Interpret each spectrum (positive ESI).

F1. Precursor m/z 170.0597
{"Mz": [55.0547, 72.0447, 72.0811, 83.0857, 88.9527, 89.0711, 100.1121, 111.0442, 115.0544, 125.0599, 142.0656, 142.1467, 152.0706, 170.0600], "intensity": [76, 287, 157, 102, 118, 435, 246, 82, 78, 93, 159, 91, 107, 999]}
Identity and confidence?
Best ion formula, uncertain: C11H8NO+. Possibly formed in the source. Observed at 1.0 min.

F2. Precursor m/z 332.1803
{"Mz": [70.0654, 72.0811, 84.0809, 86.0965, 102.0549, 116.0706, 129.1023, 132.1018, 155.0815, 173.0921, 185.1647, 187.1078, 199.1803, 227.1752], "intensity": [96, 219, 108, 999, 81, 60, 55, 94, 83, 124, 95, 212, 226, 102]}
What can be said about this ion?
C14H26N3O6+; most likely C14H25N3O6 as [M+H]+. No structure assigned. A better scan would help confirm this. Estimated probability 0.83. Observed at 1.0 min.
Assigned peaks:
70.0654 = C4H8N+
72.0811 = C4H10N+
84.0809 = C5H10N+
86.0965 = C5H12N+
102.0549 = C4H8NO2+
116.0706 = C5H10NO2+
129.1023 = C6H13N2O+
132.1018 = C6H14NO2+
155.0815 = C7H11N2O2+
173.0921 = C7H13N2O3+
185.1647 = C10H21N2O+
187.1078 = C8H15N2O3+
199.1803 = C11H23N2O+
227.1752 = C12H23N2O2+

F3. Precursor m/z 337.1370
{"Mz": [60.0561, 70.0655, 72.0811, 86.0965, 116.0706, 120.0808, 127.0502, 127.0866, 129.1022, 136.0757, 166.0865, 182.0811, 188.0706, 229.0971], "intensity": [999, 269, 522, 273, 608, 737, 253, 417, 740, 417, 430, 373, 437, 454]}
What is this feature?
Best ion formula, uncertain: C16H21N2O6+. A better scan would help confirm this. Estimated probability 0.67. Observed at 1.1 min.
Assigned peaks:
70.0655 = C4H8N+
72.0811 = C4H10N+
86.0965 = C5H12N+
116.0706 = C5H10NO2+
120.0808 = C8H10N+
127.0502 = C5H7N2O2+
127.0866 = C6H11N2O+
129.1022 = C6H13N2O+
136.0757 = C8H10NO+
166.0865 = C9H12NO2+
182.0811 = C9H12NO3+
188.0706 = C11H10NO2+
229.0971 = C13H13N2O2+

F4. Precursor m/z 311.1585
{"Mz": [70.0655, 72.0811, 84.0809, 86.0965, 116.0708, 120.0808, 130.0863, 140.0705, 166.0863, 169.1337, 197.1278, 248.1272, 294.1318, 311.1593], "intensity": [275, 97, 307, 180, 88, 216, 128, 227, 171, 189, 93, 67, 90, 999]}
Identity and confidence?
C15H23N2O5+; most likely C15H22N2O5 as [M+H]+. No structure assigned. Estimated probability 0.71. Observed at 0.9 min.
Assigned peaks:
70.0655 = C4H8N+
72.0811 = C4H10N+
84.0809 = C5H10N+
86.0965 = C5H12N+
116.0708 = C5H10NO2+
120.0808 = C8H10N+
130.0863 = C6H12NO2+
140.0705 = C7H10NO2+
166.0863 = C9H12NO2+
169.1337 = C9H17N2O+
197.1278 = C10H17N2O2+
248.1272 = C14H18NO3+
311.1593 = precursor

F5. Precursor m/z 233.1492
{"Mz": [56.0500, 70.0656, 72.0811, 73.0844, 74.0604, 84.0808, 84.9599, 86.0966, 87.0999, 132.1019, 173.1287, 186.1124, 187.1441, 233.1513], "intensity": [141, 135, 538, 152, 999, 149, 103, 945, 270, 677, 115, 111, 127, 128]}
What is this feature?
C10H21N2O4+; most likely C10H20N2O4 as [M+H]+. No structure assigned. Likely class: Carboxylic acids and derivatives. Estimated probability 0.96. Observed at 1.0 min.
Assigned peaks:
56.0500 = C3H6N+
70.0656 = C4H8N+
72.0811 = C4H10N+
74.0604 = C3H8NO+
84.0808 = C5H10N+
86.0966 = C5H12N+
132.1019 = C6H14NO2+
173.1287 = C8H17N2O2+
186.1124 = C9H16NO3+
187.1441 = C9H19N2O2+
233.1513 = precursor
Candidates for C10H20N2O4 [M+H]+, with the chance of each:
Threonylleucine, CC(C)CC(NC(=O)C(N)C(C)O)C(=O)O (0.07)
Thr-Ile, CCC(C)C(NC(=O)C(N)C(C)O)C(=O)O (0.06)
not listed (0.87)

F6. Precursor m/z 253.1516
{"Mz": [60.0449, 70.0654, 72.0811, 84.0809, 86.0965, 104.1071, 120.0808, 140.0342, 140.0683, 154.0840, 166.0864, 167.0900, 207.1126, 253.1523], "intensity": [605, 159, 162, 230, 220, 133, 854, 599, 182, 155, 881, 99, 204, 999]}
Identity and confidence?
Best ion formula, uncertain: C11H22N2NaO3+. Likely class: Carboxylic acids and derivatives. Estimated probability 0.72. Observed at 0.9 min.
Assigned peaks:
60.0449 = C2H6NO+
70.0654 = C4H8N+
72.0811 = C4H10N+
84.0809 = C5H10N+
86.0965 = C5H12N+
104.1071 = C5H14NO+
120.0808 = C8H10N+
140.0683 = C5H11NNaO2+
154.0840 = C6H13NNaO2+
166.0864 = C9H12NO2+
253.1523 = precursor

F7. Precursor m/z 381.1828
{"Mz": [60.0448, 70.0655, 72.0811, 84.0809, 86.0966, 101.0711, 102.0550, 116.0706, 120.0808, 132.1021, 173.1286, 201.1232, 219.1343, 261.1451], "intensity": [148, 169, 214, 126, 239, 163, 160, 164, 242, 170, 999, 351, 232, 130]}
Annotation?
Fragments with one fitting formula: 132.1021 C6H14NO2+, 120.0808 C8H10N+, 116.0706 C5H10NO2+, 102.0550 C4H8NO2+, 101.0711 C4H9N2O+, 86.0966 C5H12N+, 84.0809 C5H10N+, 72.0811 C4H10N+, 70.0655 C4H8N+, 60.0448 C2H6NO+. Formula candidates: C19H29N2O4S+ (score 0.08, explains 96%). Observed at 1.1 min.

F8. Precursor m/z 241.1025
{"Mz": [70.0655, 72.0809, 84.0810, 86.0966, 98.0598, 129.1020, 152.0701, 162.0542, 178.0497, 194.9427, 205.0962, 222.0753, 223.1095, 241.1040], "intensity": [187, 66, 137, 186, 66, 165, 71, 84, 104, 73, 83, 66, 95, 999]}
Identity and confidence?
Fragments with one fitting formula: 86.0966 C5H12N+, 84.0810 C5H10N+, 72.0809 C4H10N+, 70.0655 C4H8N+. Formula candidates: C7H17N2O7+ (score 0.11, explains 45%). Observed at 1.0 min.

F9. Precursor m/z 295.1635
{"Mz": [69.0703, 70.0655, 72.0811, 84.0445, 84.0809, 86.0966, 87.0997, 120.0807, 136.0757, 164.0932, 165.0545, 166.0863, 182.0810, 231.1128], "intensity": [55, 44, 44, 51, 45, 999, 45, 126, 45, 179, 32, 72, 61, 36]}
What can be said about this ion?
[M+H]+ of C15H22N2O4; probably H-Leu-Tyr-OH, CC(C)CC(N)C(=O)NC(Cc1ccc(O)cc1)C(=O)O or a near isomer. Estimated probability 0.86. Observed at 1.0 min.
Assigned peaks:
69.0703 = C5H9+
70.0655 = C4H8N+
72.0811 = C4H10N+
84.0445 = C4H6NO+
84.0809 = C5H10N+
86.0966 = C5H12N+
120.0807 = C8H10N+
136.0757 = C8H10NO+
166.0863 = C9H12NO2+
182.0810 = C9H12NO3+
Candidates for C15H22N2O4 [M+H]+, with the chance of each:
Ile-Tyr, CCC(C)C(N)C(=O)NC(Cc1ccc(O)cc1)C(=O)O (0.27)
H-Leu-Tyr-OH, CC(C)CC(N)C(=O)NC(Cc1ccc(O)cc1)C(=O)O (0.11)
not listed (0.62)

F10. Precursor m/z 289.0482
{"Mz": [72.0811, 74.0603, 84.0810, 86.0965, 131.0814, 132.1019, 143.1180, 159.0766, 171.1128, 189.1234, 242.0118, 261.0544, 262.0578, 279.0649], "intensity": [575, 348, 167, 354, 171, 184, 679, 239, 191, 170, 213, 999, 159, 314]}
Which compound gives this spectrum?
Mass differences fit CO to 261.0544. Fragments with one fitting formula: 131.0814 C5H11N2O2+, 86.0965 C5H12N+, 84.0810 C5H10N+, 74.0603 C3H8NO+, 72.0811 C4H10N+. Observed at 1.0 min.

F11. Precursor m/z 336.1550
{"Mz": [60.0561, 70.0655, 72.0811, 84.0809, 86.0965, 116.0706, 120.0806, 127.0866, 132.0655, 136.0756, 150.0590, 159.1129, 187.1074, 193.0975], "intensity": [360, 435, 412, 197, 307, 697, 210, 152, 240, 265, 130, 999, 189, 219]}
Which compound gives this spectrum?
C16H22N3O5+; most likely C16H21N3O5 as [M+H]+. No structure assigned. A better scan would help confirm this. Estimated probability 0.92. Observed at 0.9 min.
Assigned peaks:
70.0655 = C4H8N+
72.0811 = C4H10N+
84.0809 = C5H10N+
86.0965 = C5H12N+
116.0706 = C5H10NO2+
120.0806 = C8H10N+
127.0866 = C6H11N2O+
132.0655 = C5H10NO3+
136.0756 = C8H10NO+
159.1129 = C7H15N2O2+
187.1074 = C8H15N2O3+
193.0975 = C10H13N2O2+
Candidates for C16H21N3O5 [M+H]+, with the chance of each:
NCC(=O)NC(Cc1ccccc1)C(=O)N1CC(O)CC1C(=O)O (in silico) (0.06)
NC(Cc1ccccc1)C(=O)NCC(=O)N1CC(O)CC1C(=O)O (in silico) (0.04)
not listed (0.90)

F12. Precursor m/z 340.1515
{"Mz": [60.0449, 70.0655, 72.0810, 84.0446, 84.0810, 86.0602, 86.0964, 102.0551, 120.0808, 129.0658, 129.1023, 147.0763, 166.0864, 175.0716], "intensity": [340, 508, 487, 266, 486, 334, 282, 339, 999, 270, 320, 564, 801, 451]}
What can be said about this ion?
Tentatively Ser-Ser-Phe, NC(CO)C(=O)NC(CO)C(=O)NC(Cc1ccccc1)C(=O)O or a related isomer (C15H21N3O6, [M+H]+). Estimated probability 0.60. Observed at 1.0 min.
Assigned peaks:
60.0449 = C2H6NO+
70.0655 = C4H8N+
72.0810 = C4H10N+
84.0446 = C4H6NO+
84.0810 = C5H10N+
86.0602 = C4H8NO+
86.0964 = C5H12N+
102.0551 = C4H8NO2+
120.0808 = C8H10N+
129.0658 = C5H9N2O2+
129.1023 = C6H13N2O+
147.0763 = C5H11N2O3+
166.0864 = C9H12NO2+
175.0716 = C6H11N2O4+
Candidates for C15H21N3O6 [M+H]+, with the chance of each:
Ser-Ser-Phe, NC(CO)C(=O)NC(CO)C(=O)NC(Cc1ccccc1)C(=O)O (0.60)
not listed (0.40)

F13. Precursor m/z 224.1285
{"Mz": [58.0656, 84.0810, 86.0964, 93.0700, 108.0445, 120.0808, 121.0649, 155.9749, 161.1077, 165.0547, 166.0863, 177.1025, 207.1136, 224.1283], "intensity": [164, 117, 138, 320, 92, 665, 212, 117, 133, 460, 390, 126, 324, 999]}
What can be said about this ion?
The ion is C12H18NO3+. A better scan would help confirm this. Estimated probability 0.92. Observed at 1.1 min.
Assigned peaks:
58.0656 = C3H8N+
84.0810 = C5H10N+
86.0964 = C5H12N+
93.0700 = C7H9+
108.0445 = C6H6NO+
120.0808 = C8H10N+
121.0649 = C8H9O+
165.0547 = C9H9O3+
166.0863 = C9H12NO2+
224.1283 = precursor

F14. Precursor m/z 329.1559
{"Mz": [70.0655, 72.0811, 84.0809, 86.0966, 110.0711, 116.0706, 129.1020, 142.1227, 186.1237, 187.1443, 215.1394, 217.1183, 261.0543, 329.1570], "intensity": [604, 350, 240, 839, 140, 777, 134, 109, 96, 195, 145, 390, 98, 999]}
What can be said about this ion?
Fragments with one fitting formula: 116.0706 C5H10NO2+, 110.0711 C5H8N3+, 86.0966 C5H12N+, 84.0809 C5H10N+, 72.0811 C4H10N+, 70.0655 C4H8N+. Formula candidates: C12H21N6O5+ (score 0.27, explains 96%); C11H25N2O9+ (score 0.08, explains 80%). Observed at 1.0 min.

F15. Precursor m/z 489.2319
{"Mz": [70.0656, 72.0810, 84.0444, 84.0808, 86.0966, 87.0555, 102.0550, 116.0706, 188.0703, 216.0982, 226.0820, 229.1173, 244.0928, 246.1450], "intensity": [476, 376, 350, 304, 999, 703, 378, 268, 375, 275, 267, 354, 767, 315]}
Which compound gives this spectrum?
Tentatively CCC(C)C(NC(=O)C(CC(N)=O)NC(=O)C(CCC(=O)O)NC(=O)C(N)CC(N)=O)C(=O)O or a related isomer (C19H32N6O9, [M+H]+). Estimated probability 0.52. Observed at 1.0 min.
Assigned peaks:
70.0656 = C4H8N+
72.0810 = C4H10N+
84.0444 = C4H6NO+
84.0808 = C5H10N+
86.0966 = C5H12N+
87.0555 = C3H7N2O+
102.0550 = C4H8NO2+
116.0706 = C5H10NO2+
188.0703 = C11H10NO2+
216.0982 = C8H14N3O4+
226.0820 = C9H12N3O4+
229.1173 = C10H17N2O4+
244.0928 = C9H14N3O5+
246.1450 = C10H20N3O4+
Candidates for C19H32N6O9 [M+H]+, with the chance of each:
CCC(C)C(NC(=O)C(CC(N)=O)NC(=O)C(CCC(=O)O)NC(=O)C(N)CC(N)=O)C(=O)O (0.19)
CC(C)CC(NC(=O)C(CC(N)=O)NC(=O)C(CCC(=O)O)NC(=O)C(N)CC(N)=O)C(=O)O (in silico) (0.05)
not listed (0.76)

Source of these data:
Species: Mus musculus
Instrument: Q Exactive
Preparation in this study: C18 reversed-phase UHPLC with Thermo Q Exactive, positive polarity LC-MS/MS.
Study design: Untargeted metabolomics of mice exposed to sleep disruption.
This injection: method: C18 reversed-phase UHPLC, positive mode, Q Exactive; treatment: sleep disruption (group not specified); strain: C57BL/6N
Dataset: ONR MouseStudy
